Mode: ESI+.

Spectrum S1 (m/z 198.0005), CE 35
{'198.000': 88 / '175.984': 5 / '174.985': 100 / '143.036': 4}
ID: Likely inorganic or metal-containing ion. A better scan would help confirm this. Estimated probability 0.78. It comes off at 20.1 min.

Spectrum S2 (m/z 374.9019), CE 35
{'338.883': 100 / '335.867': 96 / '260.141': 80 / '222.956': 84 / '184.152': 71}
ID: Likely inorganic or metal-containing ion. Estimated probability 0.65. It comes off at 20.1 min.

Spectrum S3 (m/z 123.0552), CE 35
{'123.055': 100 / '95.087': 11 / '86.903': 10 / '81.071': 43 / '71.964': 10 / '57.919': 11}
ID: Ion formula probably C6H7N2O+. The spectrum may be mixed. It comes off at 20.2 min.

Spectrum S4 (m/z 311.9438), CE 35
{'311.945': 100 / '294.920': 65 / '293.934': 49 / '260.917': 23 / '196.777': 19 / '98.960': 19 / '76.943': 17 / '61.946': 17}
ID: Likely inorganic or metal-containing ion. Estimated probability 0.65. It comes off at 20.2 min.

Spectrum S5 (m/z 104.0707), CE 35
{'104.071': 86 "C4H10NO2+ (precursor)" / '97.008': 22 / '95.944': 18 / '86.061': 81 "C4H8NO+ loss of H2O" / '64.066': 16 / '58.066': 100 "C3H8N+ loss of CH2O2" / '57.034': 25 "C3H5O+ loss of CH5NO"}
ID: Tentatively 3-aminoisobutanoic acid, CC(CN)C(=O)O or a related isomer (C4H9NO2, [M+H]+). Estimated probability 0.56. It comes off at 20.2 min.
Structure candidates for C4H9NO2 [M+H]+, most likely first: 0.48 3-aminoisobutanoic acid, CC(CN)C(=O)O | 0.52 something else

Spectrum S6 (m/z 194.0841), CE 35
{'194.084': 89 "C7H16NO3S+ (precursor)" / '164.037': 6 "C5H10NO3S+ loss of C2H6" / '148.112': 5 / '147.080': 10 / '141.022': 4 / '135.044': 2 / '123.011': 34 "C3H7O3S+ loss of C4H9N" / '72.081': 100 "C4H10N+" / '71.073': 8 / '59.050': 3}
ID: Ion formula probably C7H16NO3S+. Estimated probability 0.77. It comes off at 20.3 min.

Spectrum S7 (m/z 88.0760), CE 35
{'88.076': 100 "C4H10NO+ (precursor)" / '72.006': 1 / '70.066': 29 "C4H8N+ loss of H2O" / '63.942': 1 / '53.055': 1}
ID: Ion C4H10NO+, likely [M+H]+ of C4H9NO; structure open. A better scan would help confirm this. Estimated probability 0.82. It comes off at 20.4 min.
Structure candidates for C4H9NO [M+H]+, most likely first: 0.12 Dimethylacetamide, CC(=O)N(C)C | 0.05 1-hydroxy-2,2-dimethylaziridine, CC1(C)CN1O | 0.05 Isobutyramide, CC(C)C(N)=O | 0.78 something else

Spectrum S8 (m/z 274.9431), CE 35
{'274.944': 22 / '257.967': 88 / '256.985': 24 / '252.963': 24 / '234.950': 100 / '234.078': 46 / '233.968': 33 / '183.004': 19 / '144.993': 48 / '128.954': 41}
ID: Likely inorganic or metal-containing ion. Estimated probability 0.80. It comes off at 20.4 min.

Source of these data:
Sample origin: Mus musculus
Mass spectrometer: Thermo Q Exactive Orbitrap
Study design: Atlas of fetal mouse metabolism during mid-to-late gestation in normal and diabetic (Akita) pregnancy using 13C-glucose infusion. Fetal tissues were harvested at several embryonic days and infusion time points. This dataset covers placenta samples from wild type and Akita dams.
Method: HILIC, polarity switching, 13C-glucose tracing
Genotype: Akita (diabetic dam)
Material: placenta
Run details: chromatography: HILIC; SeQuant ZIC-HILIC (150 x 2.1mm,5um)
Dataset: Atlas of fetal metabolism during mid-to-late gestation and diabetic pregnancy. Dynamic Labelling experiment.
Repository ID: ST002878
